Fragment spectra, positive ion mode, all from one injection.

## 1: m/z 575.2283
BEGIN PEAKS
[233.0193,4]
[233.0514,2]
[233.0793,2]
[234.0821,5]
[235.0255,5] [C11H7O6+]
[261.1092,11] [C13H18NaO4+]
[262.1109,12]
[265.1252,4]
[270.1024,3]
[337.0046,5]
[337.0377,11]
[337.1024,74] [C18H18NaO5+]
[338.0489,5]
[338.0931,9]
[339.1121,4]
[339.2338,5] [C23H31O2+]
[345.0574,2]
[353.1847,3]
[364.4176,3]
[365.1352,100]
[366.0665,5]
[366.1359,19]
[367.1065,4]
[367.1472,6]
[552.1191,2]
END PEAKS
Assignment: C31H36NaO9+; most likely C31H36O9 as [M+Na]+. No structure assigned. tR 87 s.

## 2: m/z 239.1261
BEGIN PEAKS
[106.0244,8]
[111.1051,3]
[117.0967,9]
[125.0850,4]
[163.0741,100] [C10H11O2+ (C3H8O2 lost)]
[164.0784,14]
[181.0916,11]
END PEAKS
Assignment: C13H19O4+; most likely C13H18O4 as [M+H]+. No structure assigned. Likely class: Benzene and substituted derivatives. A better scan would help confirm this. tR 54 s.
Possible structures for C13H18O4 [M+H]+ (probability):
  0.30 1-(2-hydroxypropoxy)propan-2-yl benzoate, CC(O)COCC(C)OC(=O)c1ccccc1
  0.11 3-(3-hydroxypropoxy)propyl benzoate, O=C(OCCCOCCCO)c1ccccc1
  0.05 2-(2-hydroxypropoxy)propyl benzoate, CC(O)COC(C)COC(=O)c1ccccc1
  0.05 1-(1-hydroxypropan-2-yloxy)propan-2-yl benzoate, CC(CO)OCC(C)OC(=O)c1ccccc1
  0.03 2-(1-hydroxypropan-2-yloxy)propyl benzoate, CC(CO)OC(C)COC(=O)c1ccccc1
  0.46 none of these

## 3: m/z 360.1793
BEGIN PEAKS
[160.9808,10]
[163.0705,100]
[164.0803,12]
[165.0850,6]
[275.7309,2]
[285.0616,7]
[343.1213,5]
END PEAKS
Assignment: Ion formula C20H26NO5+; adduct and structure open. A better scan would help confirm this. Much of the strong signal is not assigned to this ion. tR 54 s.

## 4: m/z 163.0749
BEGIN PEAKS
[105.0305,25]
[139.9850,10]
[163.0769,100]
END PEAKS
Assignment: Ion formula C10H11O2+; adduct and structure open. A better scan would help confirm this. tR 54 s.

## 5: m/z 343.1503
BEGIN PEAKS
[105.0360,17]
[135.0422,8]
[163.0767,100] [C10H11O2+ (piece *CC(C)OC(=O)c1ccccc1)]
[164.0435,8]
[164.0630,13]
[164.0864,25]
[247.0760,10] [C17H11O2+ (C3H12O3 lost)]
[247.2438,7]
[341.2247,4]
END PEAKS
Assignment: Likely Di(propylene glycol) dibenzoate, CC(COCC(C)OC(=O)c1ccccc1)OC(=O)c1ccccc1 (C20H22O5, [M+H]+). A better scan would help confirm this. tR 87 s.
Possible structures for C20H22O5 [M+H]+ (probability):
  0.78 Di(propylene glycol) dibenzoate, CC(COCC(C)OC(=O)c1ccccc1)OC(=O)c1ccccc1
  0.22 none of these

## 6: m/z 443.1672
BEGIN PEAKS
[99.9751,6]
[149.0527,6]
[231.0479,5]
[233.0794,100]
[234.0544,18]
[234.0750,29]
[235.0684,5]
[235.0983,5] [C13H15O4+]
[235.7664,3]
[295.0573,6] [C15H12NaO5+]
[346.2058,2]
[390.1529,6]
[414.2344,5]
END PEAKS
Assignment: Ion formula C22H28NaO8+; adduct and structure open. A better scan would help confirm this. tR 55 s.

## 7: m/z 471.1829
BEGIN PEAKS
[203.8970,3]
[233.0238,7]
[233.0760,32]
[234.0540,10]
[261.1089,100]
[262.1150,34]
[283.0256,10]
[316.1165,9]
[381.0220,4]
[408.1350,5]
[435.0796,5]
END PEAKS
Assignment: Tentative formulas, best first: C20H32NaO11+ (85% of fragment height). tR 63 s.

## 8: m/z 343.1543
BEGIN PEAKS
[105.0018,9]
[105.0235,13]
[105.0376,8]
[119.1299,2]
[163.0331,6]
[163.0766,100] [C10H11O2+ (piece *CC(C)OC(=O)c1ccccc1)]
[164.0804,11]
[164.1004,4]
[228.9543,2]
[313.2017,5]
[331.2242,5]
END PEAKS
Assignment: Likely Di(propylene glycol) dibenzoate, CC(COCC(C)OC(=O)c1ccccc1)OC(=O)c1ccccc1 (C20H22O5, [M+H]+). A better scan would help confirm this. tR 88 s.
Possible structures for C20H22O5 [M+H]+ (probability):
  0.77 Di(propylene glycol) dibenzoate, CC(COCC(C)OC(=O)c1ccccc1)OC(=O)c1ccccc1
  0.03 2-(2-benzoyloxypropoxy)propyl benzoate, CC(COC(=O)c1ccccc1)OCC(C)OC(=O)c1ccccc1
  0.20 none of these

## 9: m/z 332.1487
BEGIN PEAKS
[105.0304,14]
[140.8951,3]
[149.0605,100] [C9H9O2+]
[150.0644,14]
[181.2182,3]
[267.0539,12]
[273.0446,7]
[313.1969,13]
[315.1211,5] [C18H19O5+ (NH3 lost)]
[328.2231,5]
END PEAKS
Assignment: Tentative composition C18H22NO5+. A better scan would help confirm this. tR 83 s.

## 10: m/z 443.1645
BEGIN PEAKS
[232.9976,10]
[233.0480,23]
[233.0814,100] [C13H13O4+]
[234.0054,7]
[234.0400,8]
[234.0795,24]
[295.1775,9]
[309.0492,7]
[317.0895,15]
END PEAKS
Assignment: Ion formula C22H28NaO8+; adduct and structure open. A better scan would help confirm this. tR 90 s.

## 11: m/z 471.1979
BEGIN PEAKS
[233.0465,17] [C12H9O5+]
[233.0789,18]
[234.0763,24]
[261.0234,10]
[261.1085,100] [C13H18NaO4+]
[262.1079,33]
[263.1085,14]
[338.0903,13]
[448.8809,6]
[469.0968,7]
END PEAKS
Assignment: C24H32NaO8+; most likely C24H32O8 as [M+Na]+. No structure assigned. tR 113 s.

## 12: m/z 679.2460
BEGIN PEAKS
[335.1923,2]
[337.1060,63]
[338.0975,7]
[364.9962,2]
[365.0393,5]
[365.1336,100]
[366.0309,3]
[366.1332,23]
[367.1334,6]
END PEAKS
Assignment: Tentative composition C35H35N8O5S+. A better scan would help confirm this. tR 89 s.
Possible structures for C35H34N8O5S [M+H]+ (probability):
  0.18 [C-]#[N+]C(=Cc1cc2c(s1)-c1ccc(N(C)CCOC(=O)NCc3ccc(COc4nc(N)nc5nc[nH]c45)cc3)cc1C2(C)C)C(=O)OC
  0.08 COC(=O)C(C#N)=Cc1cc2c(s1)-c1ccc(N(C)CCOC(=O)NCc3ccc(COc4nc(N)nc5nc[nH]c45)cc3)cc1C2(C)C
  0.74 none of these

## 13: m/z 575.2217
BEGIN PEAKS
[185.9105,4]
[233.0427,5]
[233.0831,9] [C13H13O4+]
[237.0950,4]
[243.0958,5]
[261.1057,33]
[262.0979,6]
[263.1065,6]
[263.1341,6]
[267.0606,5] [C14H12NaO4+]
[324.0526,2]
[337.1039,43]
[338.0959,14]
[365.0409,6]
[365.0681,6] [C20H13O7+]
[365.1343,100] [C20H22NaO5+]
[366.0201,3]
[366.1328,14]
[367.1009,4]
[444.9918,2]
[554.3215,5]
END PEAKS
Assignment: C31H36NaO9+; most likely C31H36O9 as [M+Na]+. No structure assigned. tR 88 s.

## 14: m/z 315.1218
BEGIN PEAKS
[105.0043,2]
[105.0333,19] [C7H5O+]
[148.9940,5]
[149.0594,100] [C9H9O2+]
[150.0629,14]
[189.0465,3]
[243.0754,5]
[251.2215,5]
[267.0566,3]
[287.1627,4]
END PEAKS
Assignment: [M+H]+ of C18H18O5; best candidate, uncertain: Diethylene glycol dibenzoate, O=C(OCCOCCOC(=O)c1ccccc1)c1ccccc1. A better scan would help confirm this. tR 83 s.
Possible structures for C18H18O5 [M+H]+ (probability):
  0.63 Diethylene glycol dibenzoate, O=C(OCCOCCOC(=O)c1ccccc1)c1ccccc1
  0.37 none of these

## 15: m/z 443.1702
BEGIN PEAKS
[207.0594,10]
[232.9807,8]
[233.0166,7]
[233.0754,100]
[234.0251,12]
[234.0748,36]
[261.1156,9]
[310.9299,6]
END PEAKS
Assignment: Tentative composition C22H28NaO8+. A better scan would help confirm this. Much of the strong signal is not assigned to this ion. tR 93 s.

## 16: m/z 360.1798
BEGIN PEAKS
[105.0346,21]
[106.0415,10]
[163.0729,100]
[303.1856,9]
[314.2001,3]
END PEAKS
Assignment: Ion formula C20H26NO5+; adduct and structure open. Much of the strong signal is not assigned to this ion. tR 93 s.

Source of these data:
MS platform: maXis
Run type: blank
Method: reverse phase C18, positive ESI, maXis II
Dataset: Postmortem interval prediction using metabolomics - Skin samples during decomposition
